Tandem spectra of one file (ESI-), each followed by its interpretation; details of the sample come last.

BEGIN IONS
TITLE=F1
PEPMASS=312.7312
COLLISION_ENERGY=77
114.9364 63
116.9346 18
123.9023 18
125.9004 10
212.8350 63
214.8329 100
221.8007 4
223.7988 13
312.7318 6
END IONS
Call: Likely inorganic or metal-containing ion. (p = 0.80). RT = 1.6 min

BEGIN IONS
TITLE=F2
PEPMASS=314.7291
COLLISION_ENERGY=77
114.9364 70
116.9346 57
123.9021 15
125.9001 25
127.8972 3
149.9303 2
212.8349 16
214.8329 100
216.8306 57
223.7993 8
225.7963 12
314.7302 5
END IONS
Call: Likely inorganic or metal-containing ion. (p = 0.80). RT = 1.6 min

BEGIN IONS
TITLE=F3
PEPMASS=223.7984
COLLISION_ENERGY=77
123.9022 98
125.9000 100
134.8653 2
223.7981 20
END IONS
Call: Likely inorganic or metal-containing ion. A better scan would help confirm this. (p = 0.78). RT = 1.6 min

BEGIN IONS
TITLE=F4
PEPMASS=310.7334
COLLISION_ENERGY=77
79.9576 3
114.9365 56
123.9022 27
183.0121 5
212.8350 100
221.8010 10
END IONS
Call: Likely inorganic or metal-containing ion. (p = 0.80). RT = 1.6 min

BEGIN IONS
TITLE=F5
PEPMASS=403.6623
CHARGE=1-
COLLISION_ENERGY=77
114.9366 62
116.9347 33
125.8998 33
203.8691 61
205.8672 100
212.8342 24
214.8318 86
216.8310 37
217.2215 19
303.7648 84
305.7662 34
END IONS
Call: Likely inorganic or metal-containing ion. (p = 0.80). RT = 1.6 min

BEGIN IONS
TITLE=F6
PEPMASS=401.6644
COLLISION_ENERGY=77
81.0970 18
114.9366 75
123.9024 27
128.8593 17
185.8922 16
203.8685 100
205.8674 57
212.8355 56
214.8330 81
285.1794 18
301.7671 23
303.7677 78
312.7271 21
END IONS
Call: Likely inorganic or metal-containing ion. (p = 0.80). RT = 1.6 min

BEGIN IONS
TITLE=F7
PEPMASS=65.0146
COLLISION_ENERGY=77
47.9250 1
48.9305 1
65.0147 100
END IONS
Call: The ion is C3HN2-. A better scan would help confirm this. RT = 1.6 min

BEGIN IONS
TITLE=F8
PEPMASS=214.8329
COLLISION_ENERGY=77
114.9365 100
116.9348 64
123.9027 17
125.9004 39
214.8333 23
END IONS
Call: Likely inorganic or metal-containing ion. (p = 0.80). RT = 1.6 min

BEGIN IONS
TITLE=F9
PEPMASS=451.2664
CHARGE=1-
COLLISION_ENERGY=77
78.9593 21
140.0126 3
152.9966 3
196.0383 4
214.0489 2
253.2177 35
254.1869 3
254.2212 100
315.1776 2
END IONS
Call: The ion is C21H41NO7P-. What was isolated is the M+1 isotope of that ion. RT = 1.6 min

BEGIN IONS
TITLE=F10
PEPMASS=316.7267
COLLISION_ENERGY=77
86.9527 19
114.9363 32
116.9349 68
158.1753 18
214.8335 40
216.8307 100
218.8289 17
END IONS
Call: Likely inorganic or metal-containing ion. (p = 0.80). RT = 1.6 min

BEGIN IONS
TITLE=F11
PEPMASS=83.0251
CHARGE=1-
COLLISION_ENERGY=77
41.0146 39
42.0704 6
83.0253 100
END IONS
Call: Ion C3H3N2O-, likely [M-H]- of C3H4N2O; structure open. A better scan would help confirm this. (p = 0.91). RT = 1.6 min.
Structure candidates for C3H4N2O [M-H]-, most likely first: N-cyanoacetamide, CC(=O)NC#N (44%) | something else (56%)

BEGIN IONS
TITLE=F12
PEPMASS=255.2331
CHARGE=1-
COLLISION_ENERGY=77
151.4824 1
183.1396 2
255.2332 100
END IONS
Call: The ion is C16H31O2-. A better scan would help confirm this. (p = 0.98). RT = 1.6 min.
Annotated peaks: 183.1396 = C11H19O2- (C5H12 lost) | 255.2332 = C16H31O2- (precursor)

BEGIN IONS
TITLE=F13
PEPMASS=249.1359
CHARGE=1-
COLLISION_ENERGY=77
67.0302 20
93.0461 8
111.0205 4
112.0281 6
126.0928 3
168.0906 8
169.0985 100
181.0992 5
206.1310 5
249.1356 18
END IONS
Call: Tentatively Cyclo(histidyl-leucyl), CC(C)CC1NC(=O)C(Cc2cnc[nH]2)NC1=O or a related isomer (C12H18N4O2, [M-H]-). (p = 0.67). RT = 1.6 min.
Structure candidates for C12H18N4O2 [M-H]-, most likely first: Cyclo(histidyl-leucyl), CC(C)CC1NC(=O)C(Cc2cnc[nH]2)NC1=O (67%) | something else (33%)
Annotated peaks: 67.0302 = C3H3N2- | 93.0461 = C5H5N2- | 111.0205 = C4H3N2O2- | 169.0985 = C8H13N2O2- (C4H4N2 lost) | 181.0992 = C9H13N2O2- (C3H4N2 lost) | 206.1310 = C11H16N3O- (HNCO lost) | 249.1356 = C12H17N4O2- (precursor)

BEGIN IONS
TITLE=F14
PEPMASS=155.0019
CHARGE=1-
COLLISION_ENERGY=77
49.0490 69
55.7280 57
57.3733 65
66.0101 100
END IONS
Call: Best ion formula, uncertain: C3H7O5S-. A better scan would help confirm this. Much of the strong signal is not assigned to this ion. RT = 1.7 min

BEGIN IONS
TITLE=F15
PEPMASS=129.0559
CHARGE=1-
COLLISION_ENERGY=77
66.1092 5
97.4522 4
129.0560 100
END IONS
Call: The ion is C6H9O3-. A better scan would help confirm this. RT = 1.7 min

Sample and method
Organism: Escherichia coli
Instrument: Thermo Orbitrap Exploris 240
Dose: 4x MIC
Strain: clinical isolate
Material: bacterial cell pellet
Time: 2 h
Data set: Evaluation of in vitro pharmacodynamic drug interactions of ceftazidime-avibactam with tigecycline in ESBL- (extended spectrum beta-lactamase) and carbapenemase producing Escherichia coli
